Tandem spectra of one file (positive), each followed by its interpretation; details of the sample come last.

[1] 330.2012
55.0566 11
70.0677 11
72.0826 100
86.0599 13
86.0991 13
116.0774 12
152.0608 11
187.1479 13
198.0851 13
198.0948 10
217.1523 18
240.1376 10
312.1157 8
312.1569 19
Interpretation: Best ion formula, uncertain: C15H28N3O5+. The call may need more than this one scan. Much of the strong signal is not assigned to this ion. tR 7.9 min.

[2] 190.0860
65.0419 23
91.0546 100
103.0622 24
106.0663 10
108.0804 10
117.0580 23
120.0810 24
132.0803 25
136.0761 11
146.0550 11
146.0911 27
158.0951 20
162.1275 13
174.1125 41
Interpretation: Ion C11H12NO2+, likely [M+H]+ of C11H11NO2; structure open. (p = 0.77). tR 7.9 min.
Peaks: 91.0546 C7H7+ (C4H5NO2 lost) | 106.0663 C7H8N+ (C4H4O2 lost) | 108.0804 C7H10N+ (C4H2O2 lost) | 117.0580 C8H7N+• | 120.0810 C8H10N+ (C3H2O2 lost) | 132.0803 C9H10N+ (C2H2O2 lost) | 136.0761 C8H10NO+ (C3H2O lost)

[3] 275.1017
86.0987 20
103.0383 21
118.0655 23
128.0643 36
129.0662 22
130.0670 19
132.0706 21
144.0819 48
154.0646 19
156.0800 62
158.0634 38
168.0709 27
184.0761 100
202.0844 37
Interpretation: Fragments with one fitting formula: 144.0819 C10H10N+, 118.0655 C8H8N+, 103.0383 C4H7O3+. Formula: undetermined. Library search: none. tR 7.9 min.

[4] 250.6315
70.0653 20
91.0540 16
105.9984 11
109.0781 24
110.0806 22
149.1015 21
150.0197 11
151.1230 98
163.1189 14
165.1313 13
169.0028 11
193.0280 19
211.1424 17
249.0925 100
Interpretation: Formula: undetermined. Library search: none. tR 7.9 min.

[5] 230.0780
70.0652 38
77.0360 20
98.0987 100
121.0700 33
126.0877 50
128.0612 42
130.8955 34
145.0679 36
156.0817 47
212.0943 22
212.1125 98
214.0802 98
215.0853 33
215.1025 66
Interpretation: Fragments with one fitting formula: 70.0652 C4H8N+. Possible markers: 70.0652 (proline immonium). Formula: undetermined. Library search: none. tR 7.9 min.

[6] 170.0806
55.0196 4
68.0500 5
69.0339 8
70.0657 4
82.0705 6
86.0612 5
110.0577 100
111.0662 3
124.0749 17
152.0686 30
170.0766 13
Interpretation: Best ion formula, uncertain: C8H12NO3+. Much of the strong signal is not assigned to this ion. tR 7.9 min.

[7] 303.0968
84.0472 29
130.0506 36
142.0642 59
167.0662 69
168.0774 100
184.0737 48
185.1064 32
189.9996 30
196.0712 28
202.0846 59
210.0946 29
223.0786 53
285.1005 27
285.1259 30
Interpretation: Fragments with one fitting formula: 130.0506 C5H8NO3+. Formula: undetermined. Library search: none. tR 7.9 min.

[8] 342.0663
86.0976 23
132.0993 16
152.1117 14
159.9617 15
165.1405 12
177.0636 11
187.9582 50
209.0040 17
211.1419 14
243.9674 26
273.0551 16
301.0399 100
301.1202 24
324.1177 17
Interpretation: Fragments with one fitting formula: 86.0976 C5H12N+. Possible markers: 86.0976 (leucine or isoleucine immonium). Formula: undetermined. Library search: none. tR 7.9 min.

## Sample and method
Source given for the study: vinegar
Instrument: Agilent 5977B,  TripleTOF5600
Material: commercial vinegar
Study: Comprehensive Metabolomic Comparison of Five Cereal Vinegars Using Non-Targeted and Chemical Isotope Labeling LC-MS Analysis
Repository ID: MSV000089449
